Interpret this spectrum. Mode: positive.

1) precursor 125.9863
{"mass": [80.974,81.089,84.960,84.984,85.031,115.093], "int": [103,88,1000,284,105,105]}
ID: Reads as inorganic or metal-containing ion. Confidence 0.65. Retention 0.2 min.

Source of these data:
Organism: Canis lupus familiaris
Sample: method: LC-QTOF CSH column, positive mode, MS/MS; material: ileum contents (pooled)
Dataset: Metabolomics Workbench ST000328 - GNPS - Primary metabolites at different points along dog gastrointestinal tract (CSH chromatography)
Keywords: Metabolomics Workbench, ST000328, Metabolomics
